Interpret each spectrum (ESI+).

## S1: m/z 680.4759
74.0967; 4%
81.0704; 4%
95.0858; 4%
133.9472; 3%
184.0726; 7% [C5H15NO4P+]
298.2729; 4%
341.2661; 3%
439.2012; 19% [C26H32O4P+]
495.2640; 100% [C30H40O4P+]
508.4697; 17%
551.3274; 78% [C34H48O4P+]
607.3848; 17%
Result: Tentatively Tris(2,4-di-tert-butylphenyl)phosphate, CC(C)(C)c1ccc(OP(=O)(Oc2ccc(C(C)(C)C)cc2C(C)(C)C)Oc2ccc(C(C)(C)C)cc2C(C)(C)C)c(C(C)(C)C)c1 (C42H63O4P, [M+NH4]+). Likely class: Organic phosphoric acids and derivatives. Retention 26.4 min.
Ranked candidates for C42H63O4P [M+NH4]+: Tris(2,4-di-tert-butylphenyl)phosphate, CC(C)(C)c1ccc(OP(=O)(Oc2ccc(C(C)(C)C)cc2C(C)(C)C)Oc2ccc(C(C)(C)C)cc2C(C)(C)C)c(C(C)(C)C)c1, p=62%; none of these, p=38%

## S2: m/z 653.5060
60.0449; 18% [C2H6NO+]
81.0702; 8% [C6H9+]
83.0859; 8% [C6H11+]
88.0396; 10% [C3H6NO2+]
95.0857; 10% [C7H11+]
97.1012; 14% [C7H13+]
106.0498; 57% [C3H8NO3+]
111.1170; 12% [C8H15+]
116.0339; 7% [C4H6NO3+]
121.1010; 9% [C9H13+]
145.0602; 100% [C5H9N2O3+]
233.2250; 16% [C17H29+]
237.2208; 7% [C16H29O+]
249.2207; 7% [C17H29O+]
251.2361; 42% [C17H31O+]
278.2464; 9% [C18H32NO+]
280.2620; 58% [C18H34NO+]
308.2573; 28% [C19H34NO2+]
326.2679; 8% [C19H36NO3+]
395.2891; 33% [C22H39N2O4+]
411.3334; 10%
413.3003; 18% [C22H41N2O5+]
Result: [M+H]+ of C37H68N2O7; a weak lead is CCCCCC=CCCCCCCCC(=O)OC(CCCCCCCC)CCCCCCCC(=O)NCC(=O)NC(CO)C(=O)O or something close to it. Likely class: Carboxylic acids and derivatives. Retention 26.4 min.
Ranked candidates for C37H68N2O7 [M+H]+: CC(C)CCCCCCCC=CCCC(=O)OC(CCCCCCCCCCCC(C)C)CC(=O)NCC(=O)NC(CO)C(=O)O, p=30%; CCCCCC=CCCCCCCCC(=O)OC(CCCCCCCC)CCCCCCCC(=O)NCC(=O)NC(CO)C(=O)O, p=8%; none of these, p=62%

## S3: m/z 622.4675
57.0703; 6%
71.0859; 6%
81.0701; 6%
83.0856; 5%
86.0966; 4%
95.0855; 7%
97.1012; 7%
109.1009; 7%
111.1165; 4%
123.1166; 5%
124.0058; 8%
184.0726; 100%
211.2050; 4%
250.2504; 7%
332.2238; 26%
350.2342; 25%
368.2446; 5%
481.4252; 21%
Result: Fragments with one fitting formula: 123.1166 C9H15+, 109.1009 C8H13+, 97.1012 C7H13+, 95.0855 C7H11+, 81.0701 C6H9+, 71.0859 C5H11+, 57.0703 C4H9+. Tentative formulas, best first: C33H68NO7S+ (score 0.09, explains 93%). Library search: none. Retention 26.4 min.

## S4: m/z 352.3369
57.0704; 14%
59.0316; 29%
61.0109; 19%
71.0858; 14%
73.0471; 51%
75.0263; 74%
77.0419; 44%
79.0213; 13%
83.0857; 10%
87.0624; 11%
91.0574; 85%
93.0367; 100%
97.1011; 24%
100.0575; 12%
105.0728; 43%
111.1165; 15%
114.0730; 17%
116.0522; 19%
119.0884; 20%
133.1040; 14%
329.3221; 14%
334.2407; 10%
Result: Fragments with one fitting formula: 111.1165 C8H15+, 97.1011 C7H13+, 83.0857 C6H11+, 71.0858 C5H11+, 57.0704 C4H9+. No formula scored well. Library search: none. Retention 26.4 min.

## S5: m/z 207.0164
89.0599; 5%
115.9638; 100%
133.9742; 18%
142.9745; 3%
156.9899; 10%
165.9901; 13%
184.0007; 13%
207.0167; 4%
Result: Likely inorganic or metal-containing ion. Retention 26.5 min.

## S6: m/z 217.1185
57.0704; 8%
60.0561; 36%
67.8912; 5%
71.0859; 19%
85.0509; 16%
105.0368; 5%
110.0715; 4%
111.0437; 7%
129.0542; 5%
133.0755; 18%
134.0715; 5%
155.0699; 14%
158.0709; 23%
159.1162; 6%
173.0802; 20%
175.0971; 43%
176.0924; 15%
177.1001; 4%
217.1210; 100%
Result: Tentative formulas, best first: C10H13N6+ (score 0.69, explains 68%). If C10H13N6+: fragment formulas: 176.0924 C8H10N5+, 175.0971 C9H11N4+, 158.0709 C9H8N3+, 134.0715 C7H8N3+, 133.0755 C8H9N2+, 110.0715 C5H8N3+, 57.0704 C4H9+. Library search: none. Retention 26.5 min.

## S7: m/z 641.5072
57.0704; 5% [C4H9+]
60.0448; 13% [C2H6NO+]
69.0703; 4% [C5H9+]
70.0653; 13% [C4H8N+]
83.0857; 10% [C6H11+]
97.1011; 11% [C7H13+]
106.0497; 46% [C3H8NO3+]
115.0863; 71% [C5H11N2O+]
116.0340; 4%
121.1008; 8% [C9H13+]
145.0601; 88% [C5H9N2O3+]
163.0705; 9% [C5H11N2O4+]
237.2202; 100% [C16H29O+]
266.2462; 42%
294.2418; 29% [C18H32NO2+]
312.2521; 20% [C18H34NO3+]
347.3043; 4% [C22H39N2O+]
365.3125; 9%
366.2975; 9%
381.2720; 28%
399.2831; 16% [C21H39N2O5+]
543.4901; 12%
Result: [M+H]+ of C36H68N2O7; a weak lead is Topostin D (D640), CCCCCCCCCCCCCC(CC(=O)NCC(=O)NC(CO)C(=O)O)OC(=O)CCCCCCCCCCCC(C)C or something close to it. Likely class: Carboxylic acids and derivatives. Retention 26.5 min.
Ranked candidates for C36H68N2O7 [M+H]+: NAGlySer 15:0/16:0, CCCCCCCCCCCCCCC(=O)OC(CCCCCCCC)CCCCCCC(=O)NCC(=O)NC(CO)C(=O)O, p=9%; CC(C)CCCCCCCCCCCC(=O)OC(CCCCCCCCCCC(C)C)CC(=O)NCC(=O)NC(CO)C(=O)O, p=7%; Topostin D (D640), CCCCCCCCCCCCCC(CC(=O)NCC(=O)NC(CO)C(=O)O)OC(=O)CCCCCCCCCCCC(C)C, p=7%; none of these, p=77%

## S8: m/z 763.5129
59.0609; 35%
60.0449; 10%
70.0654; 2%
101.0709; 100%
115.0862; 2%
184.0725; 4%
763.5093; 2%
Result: Fragments with one fitting formula: 101.0709 C4H9N2O+, 60.0449 C2H6NO+, 59.0609 C2H7N2+. No formula scored well. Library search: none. Retention 26.5 min.

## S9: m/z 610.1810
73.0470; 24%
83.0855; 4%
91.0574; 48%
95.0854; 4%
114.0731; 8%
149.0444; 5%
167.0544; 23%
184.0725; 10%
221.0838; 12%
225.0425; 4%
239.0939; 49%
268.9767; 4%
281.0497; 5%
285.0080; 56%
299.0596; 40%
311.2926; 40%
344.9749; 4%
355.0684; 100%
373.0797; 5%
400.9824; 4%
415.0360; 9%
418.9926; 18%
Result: Likely siloxane background ion. Retention 26.5 min.

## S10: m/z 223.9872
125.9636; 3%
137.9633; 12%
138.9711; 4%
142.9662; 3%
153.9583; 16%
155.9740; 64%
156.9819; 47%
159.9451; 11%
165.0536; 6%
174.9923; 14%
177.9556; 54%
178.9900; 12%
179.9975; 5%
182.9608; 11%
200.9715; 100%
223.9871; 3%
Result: Likely inorganic or metal-containing ion. Retention 26.5 min.

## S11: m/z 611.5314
60.0450; 11% [C2H6NO+]
70.0654; 28% [C4H8N+]
83.0857; 12% [C6H11+]
91.0574; 13%
106.0497; 35% [C3H8NO3+]
115.0863; 100% [C5H11N2O+]
145.0600; 79% [C5H9N2O3+]
209.1889; 87% [C14H25O+]
238.2155; 43% [C15H28NO+]
239.0952; 10%
266.2104; 36% [C16H28NO2+]
284.2197; 11%
285.0076; 13%
286.0086; 12%
333.2874; 10%
351.2987; 23% [C21H39N2O2+]
353.2421; 27%
355.0683; 16%
356.0683; 23%
369.3088; 18%
371.2515; 15%
499.3319; 18%
Result: [M+H]+ of C36H70N2O5; a weak lead is 5-amino-2-(9-dodecanoyloxynonadecanoylamino)pentanoic acid, CCCCCCCCCCCC(=O)OC(CCCCCCCCCC)CCCCCCCC(=O)NC(CCCN)C(=O)O or something close to it. Likely class: Carboxylic acids and derivatives. Retention 26.5 min.

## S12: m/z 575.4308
55.0548; 24% [C4H7+]
57.0704; 58% [C4H9+]
67.0547; 30% [C5H7+]
69.0703; 75% [C5H9+]
71.0859; 36% [C5H11+]
81.0701; 88% [C6H9+]
83.0857; 87% [C6H11+]
85.1013; 25% [C6H13+]
95.0856; 100% [C7H11+]
97.1012; 71% [C7H13+]
109.1010; 89% [C8H13+]
111.1166; 37% [C8H15+]
121.1008; 5% [C9H13+]
123.1165; 53% [C9H15+]
125.1322; 10% [C9H17+]
135.1163; 5% [C10H15+]
137.1318; 27% [C10H17+]
151.1476; 12% [C11H19+]
156.0316; 8%
165.1629; 8% [C12H21+]
179.1788; 6% [C13H23+]
213.2204; 5% [C14H29O+]
Result: Best ion formula, uncertain: C32H63O6S+. Another ion of the same compound would help confirm this. Retention 26.6 min.

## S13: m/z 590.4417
55.0548; 23% [C4H7+]
57.0705; 16% [C4H9+]
67.0546; 35% [C5H7+]
69.0703; 58% [C5H9+]
71.0859; 11% [C5H11+]
81.0701; 64% [C6H9+]
82.0734; 11%
83.0857; 50% [C6H11+]
93.0699; 16% [C7H9+]
95.0856; 62% [C7H11+]
96.0888; 13%
97.1012; 40% [C7H13+]
107.0853; 13% [C8H11+]
109.1010; 31% [C8H13+]
111.1167; 14% [C8H15+]
121.1008; 34% [C9H13+]
123.1166; 16% [C9H15+]
124.0059; 15% [C2H6NO3S+]
135.1163; 27% [C10H15+]
149.1319; 13% [C11H17+]
250.2517; 70% [C17H32N+]
332.2237; 100% [C17H34NO3S+]
Result: C32H64NO6S+; most likely C32H63NO6S as [M+H]+. No structure assigned. Retention 26.6 min.

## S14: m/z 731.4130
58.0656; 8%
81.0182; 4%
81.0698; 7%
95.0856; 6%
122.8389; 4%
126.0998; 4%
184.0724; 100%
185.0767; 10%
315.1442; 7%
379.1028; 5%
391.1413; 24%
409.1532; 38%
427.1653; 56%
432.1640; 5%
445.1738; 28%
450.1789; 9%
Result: Fragments with one fitting formula: 95.0856 C7H11+, 81.0698 C6H9+, 58.0656 C3H8N+. No formula scored well. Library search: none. Retention 26.7 min.

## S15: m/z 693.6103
70.0655; 32% [C4H8N+]
83.0858; 3%
115.0864; 100% [C5H11N2O+]
116.0704; 7% [C5H10NO2+]
133.0965; 4%
141.0656; 3%
159.0755; 3%
265.2517; 4% [C18H33O+]
333.3245; 2%
361.3194; 10% [C23H41N2O+]
379.3299; 20% [C23H43N2O2+]
380.3147; 10% [C23H42NO3+]
397.3405; 9% [C23H45N2O3+]
411.3560; 3%
415.3521; 2%
Result: C42H81N2O5+; most likely C42H80N2O5 as [M+H]+. No structure assigned. Likely class: Carboxylic acids and derivatives. Retention 26.7 min.
Ranked candidates for C42H80N2O5 [M+H]+: CCCCCCCCCCCCCCCC(CC(=O)NC(CCCN)C(=O)O)OC(=O)CCCCCCCCCC1CC1CCCCCC, p=24%; CCCCCCCCCC=CCCCCCCCC(=O)OC(CCCCCCCCC)CCCCCCCC(=O)NC(CCCN)C(=O)O, p=3%; CCCCCCCCC=CCCCCCCCCC(=O)OC(CCCCCCCCCCCCCCC)CC(=O)NC(CCCN)C(=O)O (in silico), p=3%; none of these, p=70%

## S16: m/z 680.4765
52.0230; 3%
57.0705; 3%
74.0968; 3%
95.0853; 4%
104.0249; 3%
109.1006; 3%
160.0569; 3%
184.0734; 10% [C5H15NO4P+]
320.0952; 3%
439.2030; 6% [C26H32O4P+]
490.5984; 3%
495.2639; 100% [C30H40O4P+]
508.4687; 15%
551.3259; 48% [C34H48O4P+]
607.3842; 17%
Result: Tentatively Tris(2,4-di-tert-butylphenyl)phosphate, CC(C)(C)c1ccc(OP(=O)(Oc2ccc(C(C)(C)C)cc2C(C)(C)C)Oc2ccc(C(C)(C)C)cc2C(C)(C)C)c(C(C)(C)C)c1 (C42H63O4P, [M+NH4]+). Likely class: Organic phosphoric acids and derivatives. Retention 26.7 min.
Ranked candidates for C42H63O4P [M+NH4]+: Tris(2,4-di-tert-butylphenyl)phosphate, CC(C)(C)c1ccc(OP(=O)(Oc2ccc(C(C)(C)C)cc2C(C)(C)C)Oc2ccc(C(C)(C)C)cc2C(C)(C)C)c(C(C)(C)C)c1, p=61%; none of these, p=39%

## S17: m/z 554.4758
67.0547; 6% [C5H7+]
69.0702; 6% [C5H9+]
76.0396; 100% [C2H6NO2+]
81.0701; 17% [C6H9+]
83.0857; 9% [C6H11+]
95.0858; 7% [C7H11+]
97.1013; 14% [C7H13+]
109.1011; 8% [C8H13+]
121.1006; 19% [C9H13+]
123.1166; 5% [C9H15+]
135.1163; 7% [C10H15+]
137.1322; 6% [C10H17+]
219.2094; 13% [C16H27+]
237.2203; 21% [C16H29O+]
242.2472; 20% [C15H32NO+]
250.2516; 51% [C17H32N+]
294.2777; 13% [C19H36NO+]
312.2520; 28% [C18H34NO3+]
312.2886; 34% [C19H38NO2+]
332.2245; 57%
413.2636; 7%
536.5007; 33%
Result: [M+H]+ of C33H63NO5; a weak lead is CC(C)CCCCCCCCCCCC(=O)OC(CCCCCCCCCCC(C)C)CC(=O)NCC(=O)O or something close to it. Likely class: Carboxylic acids and derivatives. A better scan would help confirm this. Retention 26.8 min.
Ranked candidates for C33H63NO5 [M+H]+: Topostin B-553, CCCCCCCCCCCCCC(CC(=O)NCC(=O)O)OC(=O)CCCCCCCCCCCC(C)C, p=9%; CC(C)CCCCCCCCCCCC(=O)OC(CCCCCCCCCCC(C)C)CC(=O)NCC(=O)O, p=7%; NAGly 15:0/16:0, CCCCCCCCCCCCCCC(=O)OC(CCCCCCCC)CCCCCCC(=O)NCC(=O)O, p=4%; none of these, p=80%

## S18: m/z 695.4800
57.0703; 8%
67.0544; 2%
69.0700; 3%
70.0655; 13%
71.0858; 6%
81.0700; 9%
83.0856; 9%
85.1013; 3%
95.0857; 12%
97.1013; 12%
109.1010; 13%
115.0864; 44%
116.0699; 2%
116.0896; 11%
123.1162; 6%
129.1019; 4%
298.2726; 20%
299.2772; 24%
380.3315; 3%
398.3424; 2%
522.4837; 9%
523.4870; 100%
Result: Fragments with one fitting formula: 123.1162 C9H15+, 115.0864 C5H11N2O+, 109.1010 C8H13+, 97.1013 C7H13+, 95.0857 C7H11+, 83.0856 C6H11+, 81.0700 C6H9+, 71.0858 C5H11+, 70.0655 C4H8N+, 57.0703 C4H9+. Tentative formulas, best first: C38H67N2O9+ (score 0.40, explains 84%). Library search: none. Retention 26.8 min.

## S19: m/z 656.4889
106.0500; 2%
138.0212; 11% [C3H8NO3S+]
145.0602; 2%
156.0318; 100% [C3H10NO4S+]
266.2107; 2%
329.2523; 3%
374.2343; 36% [C19H36NO4S+]
392.2449; 2%
393.2130; 4%
411.2245; 7%
499.3298; 3%
555.3930; 2%
Result: Best ion formula, uncertain: C37H70NO6S+. Retention 26.8 min.

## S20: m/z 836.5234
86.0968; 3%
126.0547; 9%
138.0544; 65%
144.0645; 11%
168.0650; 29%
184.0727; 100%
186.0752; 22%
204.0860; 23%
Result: Fragments with one fitting formula: 168.0650 C8H10NO3+, 138.0544 C7H8NO2+, 126.0547 C6H8NO2+. No formula scored well. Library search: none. Retention 26.9 min.

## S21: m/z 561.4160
55.0548; 25% [C4H7+]
57.0704; 49% [C4H9+]
67.0547; 30% [C5H7+]
69.0703; 85% [C5H9+]
71.0859; 32% [C5H11+]
81.0701; 80% [C6H9+]
83.0857; 78% [C6H11+]
85.1014; 23% [C6H13+]
95.0856; 100% [C7H11+]
97.1012; 68% [C7H13+]
109.1011; 86% [C8H13+]
111.1167; 40% [C8H15+]
121.1010; 6% [C9H13+]
123.1165; 46% [C9H15+]
125.1321; 11% [C9H17+]
135.1164; 6% [C10H15+]
137.1320; 19% [C10H17+]
149.1319; 3%
151.1474; 10% [C11H19+]
165.1630; 8% [C12H21+]
179.1789; 5% [C13H23+]
199.2050; 4% [C13H27O+]
Result: Best ion formula, uncertain: C31H61O6S+. Another ion of the same compound would help confirm this. Retention 26.9 min.

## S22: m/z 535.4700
55.0547; 22% [C4H7+]
57.0704; 55% [C4H9+]
67.0546; 40% [C5H7+]
69.0703; 62% [C5H9+]
71.0858; 48% [C5H11+]
81.0701; 75% [C6H9+]
83.0857; 57% [C6H11+]
85.1014; 25% [C6H13+]
93.0701; 18% [C7H9+]
95.0856; 100% [C7H11+]
97.0649; 15% [C6H9O+]
97.1012; 42% [C7H13+]
109.1010; 46% [C8H13+]
111.1165; 22% [C8H15+]
121.1008; 43% [C9H13+]
123.1165; 43% [C9H15+]
135.1164; 36% [C10H15+]
137.1319; 17% [C10H17+]
149.1319; 14% [C11H17+]
299.2556; 22%
310.2722; 16%
311.2757; 27%
Result: C34H63O4+; most likely C34H64O5 as [M+H-H2O]+. No structure assigned. Likely class: Glycerolipids. Retention 26.9 min.

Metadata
Sample origin: Arcticibacterium luteifluviistationis
Mass spectrometer: Q Exactive Plus
Preparation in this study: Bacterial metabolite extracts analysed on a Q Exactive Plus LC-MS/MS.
Material: bacterial metabolite extract
Setting: Wadden Sea isolate
Project: microbeMASST submission MPI Bremen
Accession: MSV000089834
